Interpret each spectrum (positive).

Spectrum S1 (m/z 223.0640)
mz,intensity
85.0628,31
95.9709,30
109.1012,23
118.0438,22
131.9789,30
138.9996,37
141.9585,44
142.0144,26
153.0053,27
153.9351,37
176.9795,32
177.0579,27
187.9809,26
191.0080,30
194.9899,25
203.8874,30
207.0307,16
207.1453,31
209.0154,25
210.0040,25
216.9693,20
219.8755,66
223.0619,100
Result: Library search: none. No confident formula. Precursor loses CH2O2 to 177.0579. RT 3.5 min.

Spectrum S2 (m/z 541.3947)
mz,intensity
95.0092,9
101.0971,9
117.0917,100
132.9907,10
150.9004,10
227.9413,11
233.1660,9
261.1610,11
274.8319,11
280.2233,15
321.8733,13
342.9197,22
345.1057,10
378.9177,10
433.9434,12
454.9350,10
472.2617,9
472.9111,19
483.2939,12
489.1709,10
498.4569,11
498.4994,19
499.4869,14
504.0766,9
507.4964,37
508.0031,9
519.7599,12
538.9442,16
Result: Composition C27H57O10+; not identified further. This scan alone may not settle the call. Much of the strong signal is not assigned to this ion. RT 3.6 min.

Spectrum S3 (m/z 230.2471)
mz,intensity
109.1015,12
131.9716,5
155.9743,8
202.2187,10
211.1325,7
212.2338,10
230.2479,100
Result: Tentative composition C14H32NO+. RT 3.7 min.

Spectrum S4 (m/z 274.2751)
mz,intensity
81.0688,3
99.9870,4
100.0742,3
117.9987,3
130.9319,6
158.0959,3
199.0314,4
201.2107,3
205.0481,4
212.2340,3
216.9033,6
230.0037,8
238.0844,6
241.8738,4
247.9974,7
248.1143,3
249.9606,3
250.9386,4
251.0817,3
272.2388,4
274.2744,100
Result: Tentative composition C16H36NO2+. This scan alone may not settle the call. RT 3.7 min.

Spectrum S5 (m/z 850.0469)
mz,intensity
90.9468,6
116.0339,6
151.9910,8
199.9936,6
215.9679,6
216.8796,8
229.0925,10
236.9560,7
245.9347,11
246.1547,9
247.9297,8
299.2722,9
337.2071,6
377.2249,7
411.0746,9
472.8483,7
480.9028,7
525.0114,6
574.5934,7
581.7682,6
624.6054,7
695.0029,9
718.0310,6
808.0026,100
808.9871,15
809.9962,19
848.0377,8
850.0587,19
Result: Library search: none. No confident formula. Precursor loses C3H6 to 808.0026. RT 4.8 min.

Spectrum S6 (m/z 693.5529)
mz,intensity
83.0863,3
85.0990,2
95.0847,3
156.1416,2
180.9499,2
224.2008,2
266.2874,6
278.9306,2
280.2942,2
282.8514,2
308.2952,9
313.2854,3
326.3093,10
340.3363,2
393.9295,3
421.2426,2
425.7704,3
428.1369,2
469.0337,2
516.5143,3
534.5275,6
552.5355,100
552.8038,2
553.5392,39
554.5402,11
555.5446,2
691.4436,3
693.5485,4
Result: Probably PE-Cer 35:0;O3, C37H77N2O7P, as [M+H]+. (p = 0.89). RT 5.7 min.
Assigned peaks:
m/z 308.2952 C20H38NO+
m/z 552.5355 C35H70NO3+
m/z 693.5485 precursor

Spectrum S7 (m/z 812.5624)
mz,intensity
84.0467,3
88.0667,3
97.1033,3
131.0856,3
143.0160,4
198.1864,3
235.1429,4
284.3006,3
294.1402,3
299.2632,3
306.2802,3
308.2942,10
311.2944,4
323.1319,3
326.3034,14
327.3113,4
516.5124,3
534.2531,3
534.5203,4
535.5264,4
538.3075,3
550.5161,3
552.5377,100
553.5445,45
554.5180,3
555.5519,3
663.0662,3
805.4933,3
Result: Likely formula C41H82NO12P ([M+H]+, ion C41H83NO12P+). (p = 0.80). RT 5.9 min.
Assigned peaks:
m/z 308.2942 C20H38NO+
m/z 326.3034 C20H40NO2+
m/z 534.5203 C35H68NO2+
m/z 535.5264 C39H67+

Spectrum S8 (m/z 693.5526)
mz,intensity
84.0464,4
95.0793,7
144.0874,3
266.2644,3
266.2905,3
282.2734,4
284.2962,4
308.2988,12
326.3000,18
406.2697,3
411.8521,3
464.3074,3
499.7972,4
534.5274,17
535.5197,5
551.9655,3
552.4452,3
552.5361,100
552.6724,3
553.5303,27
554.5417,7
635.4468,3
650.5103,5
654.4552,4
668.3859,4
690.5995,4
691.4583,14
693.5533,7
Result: Probably PE-Cer 35:0;O3, C37H77N2O7P, as [M+H]+. (p = 0.87). RT 6.2 min.
Assigned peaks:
m/z 535.5197 C34H67N2O2+
m/z 552.5361 C35H70NO3+
m/z 553.5303 C34H69N2O3+
m/z 650.5103 C35H73NO7P+ loss of C2H5N
m/z 693.5533 precursor

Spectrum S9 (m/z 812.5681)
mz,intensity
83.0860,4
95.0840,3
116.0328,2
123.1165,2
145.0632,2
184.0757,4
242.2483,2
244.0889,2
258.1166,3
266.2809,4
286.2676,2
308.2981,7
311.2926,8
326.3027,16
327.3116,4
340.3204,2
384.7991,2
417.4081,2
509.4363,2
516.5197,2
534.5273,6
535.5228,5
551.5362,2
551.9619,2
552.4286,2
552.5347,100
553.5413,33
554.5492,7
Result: Likely formula C41H82NO12P ([M+H]+, ion C41H83NO12P+). (p = 0.81). RT 6.5 min.
Assigned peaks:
m/z 83.0860 C6H11+
m/z 311.2926 C20H39O2+
m/z 326.3027 C20H40NO2+
m/z 535.5228 C39H67+
m/z 552.5347 C35H70NO3+
m/z 554.5492 C35H72NO3+

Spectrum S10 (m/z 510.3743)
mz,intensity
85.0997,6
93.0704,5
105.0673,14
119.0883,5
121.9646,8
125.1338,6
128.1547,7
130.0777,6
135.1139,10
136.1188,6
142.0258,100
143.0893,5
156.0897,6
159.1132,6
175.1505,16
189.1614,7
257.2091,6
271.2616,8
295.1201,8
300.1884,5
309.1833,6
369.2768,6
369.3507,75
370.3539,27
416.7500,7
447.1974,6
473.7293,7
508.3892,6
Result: Tentatively CC(C)CCCC(C)C1CCC2C3CC=C4CC(OP(=O)(O)OCCN)CCC4(C)C3CCC12C or a related isomer (C29H52NO4P, [M+H]+). Class: Steroids and steroid derivatives. This scan alone may not settle the call. (p = 0.68). RT 6.8 min.
Structure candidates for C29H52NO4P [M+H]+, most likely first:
CC(C)CCCC(C)C1CCC2C3CC=C4CC(OP(=O)(O)OCCN)CCC4(C)C3CCC12C (28%)
none of these (72%)
Assigned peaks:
m/z 93.0704 C7H9+
m/z 121.9646 CHNO4P+
m/z 142.0258 C2H9NO4P+
m/z 369.3507 C27H45+

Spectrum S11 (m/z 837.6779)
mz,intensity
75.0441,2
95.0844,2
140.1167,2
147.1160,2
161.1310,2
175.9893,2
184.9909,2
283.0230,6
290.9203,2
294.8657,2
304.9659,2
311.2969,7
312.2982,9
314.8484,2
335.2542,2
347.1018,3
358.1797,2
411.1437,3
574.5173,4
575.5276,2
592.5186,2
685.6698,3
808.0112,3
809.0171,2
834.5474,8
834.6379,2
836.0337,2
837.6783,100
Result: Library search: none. No confident formula. RT 6.8 min.

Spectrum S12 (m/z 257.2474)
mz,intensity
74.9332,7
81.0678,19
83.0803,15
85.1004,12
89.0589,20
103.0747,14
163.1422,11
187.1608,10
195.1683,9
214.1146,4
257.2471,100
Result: Tentatively Palmitic acid, CCCCCCCCCCCCCCCC(=O)O or a related isomer (C16H32O2, [M+H]+). RT 6.9 min.

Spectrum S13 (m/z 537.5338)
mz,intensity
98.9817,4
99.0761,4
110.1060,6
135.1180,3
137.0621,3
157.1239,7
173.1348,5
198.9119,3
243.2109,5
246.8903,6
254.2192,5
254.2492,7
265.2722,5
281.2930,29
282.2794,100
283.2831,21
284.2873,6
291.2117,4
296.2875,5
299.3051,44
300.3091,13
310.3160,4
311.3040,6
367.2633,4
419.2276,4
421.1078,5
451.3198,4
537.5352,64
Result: Tentative composition C34H69N2O2+. This spectrum alone may not be enough to confirm it. (p = 0.62). RT 7.0 min.
Structure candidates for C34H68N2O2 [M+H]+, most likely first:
N-[2-(hexadecanoylamino)ethyl]hexadecanamide, CCCCCCCCCCCCCCCC(=O)NCCNC(=O)CCCCCCCCCCCCCCC (36%)
none of these (64%)
Assigned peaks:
m/z 243.2109 C18H27+
m/z 281.2930 C18H37N2+
m/z 282.2794 C18H36NO+
m/z 299.3051 C18H39N2O+
m/z 311.3040 C19H39N2O+
m/z 537.5352 precursor

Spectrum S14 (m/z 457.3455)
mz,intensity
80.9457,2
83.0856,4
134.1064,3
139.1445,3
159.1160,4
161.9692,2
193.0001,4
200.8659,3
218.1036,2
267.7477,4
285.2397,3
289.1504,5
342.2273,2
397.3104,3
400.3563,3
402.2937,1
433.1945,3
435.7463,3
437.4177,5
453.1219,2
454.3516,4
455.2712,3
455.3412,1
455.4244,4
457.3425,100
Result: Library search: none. No confident formula. RT 7.2 min.

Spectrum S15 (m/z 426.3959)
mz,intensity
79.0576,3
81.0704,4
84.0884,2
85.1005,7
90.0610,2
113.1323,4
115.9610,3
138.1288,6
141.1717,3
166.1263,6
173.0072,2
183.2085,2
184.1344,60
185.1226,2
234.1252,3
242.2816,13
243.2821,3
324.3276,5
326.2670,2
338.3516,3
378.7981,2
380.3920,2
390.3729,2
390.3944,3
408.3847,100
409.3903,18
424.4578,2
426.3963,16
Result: Tentative composition C26H52NO3+. This scan alone may not settle the call. (p = 0.57). RT 7.2 min.
Assigned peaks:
m/z 81.0704 C6H9+
m/z 85.1005 C6H13+
m/z 324.3276 C21H42NO+
m/z 408.3847 C26H50NO2+ loss of H2O
m/z 426.3963 precursor

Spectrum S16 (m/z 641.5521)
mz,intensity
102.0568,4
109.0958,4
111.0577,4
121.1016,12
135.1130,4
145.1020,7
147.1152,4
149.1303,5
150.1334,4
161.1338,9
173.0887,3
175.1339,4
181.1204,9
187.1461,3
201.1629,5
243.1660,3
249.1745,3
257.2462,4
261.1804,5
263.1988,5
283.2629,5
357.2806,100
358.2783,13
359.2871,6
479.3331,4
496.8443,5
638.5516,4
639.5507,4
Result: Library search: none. No confident formula. RT 7.3 min.

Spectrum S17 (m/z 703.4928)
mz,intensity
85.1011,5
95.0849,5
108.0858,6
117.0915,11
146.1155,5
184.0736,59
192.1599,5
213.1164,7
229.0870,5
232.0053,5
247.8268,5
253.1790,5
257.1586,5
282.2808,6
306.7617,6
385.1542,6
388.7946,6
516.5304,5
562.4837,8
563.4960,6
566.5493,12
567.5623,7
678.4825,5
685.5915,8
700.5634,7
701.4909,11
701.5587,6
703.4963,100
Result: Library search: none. No confident formula. RT 7.5 min.

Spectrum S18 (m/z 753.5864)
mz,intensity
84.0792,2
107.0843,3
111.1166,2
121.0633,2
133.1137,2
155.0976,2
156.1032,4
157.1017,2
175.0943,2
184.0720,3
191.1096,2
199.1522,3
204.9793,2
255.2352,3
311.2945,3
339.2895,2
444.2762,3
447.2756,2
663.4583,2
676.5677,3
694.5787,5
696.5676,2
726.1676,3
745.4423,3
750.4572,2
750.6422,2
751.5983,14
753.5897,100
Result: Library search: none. No confident formula. RT 7.6 min.

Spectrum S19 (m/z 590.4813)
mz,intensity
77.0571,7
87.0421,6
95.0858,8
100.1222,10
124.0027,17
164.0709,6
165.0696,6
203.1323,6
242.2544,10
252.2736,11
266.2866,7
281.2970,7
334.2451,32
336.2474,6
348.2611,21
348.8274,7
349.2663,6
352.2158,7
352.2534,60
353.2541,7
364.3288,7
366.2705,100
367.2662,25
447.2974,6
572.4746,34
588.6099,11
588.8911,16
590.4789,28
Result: Tentative composition C33H68NO5S+. This scan alone may not settle the call. RT 7.7 min.

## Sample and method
Mass spectrometer: maXis
Run type: blank
Dataset: AMG 500 09202016
Keywords: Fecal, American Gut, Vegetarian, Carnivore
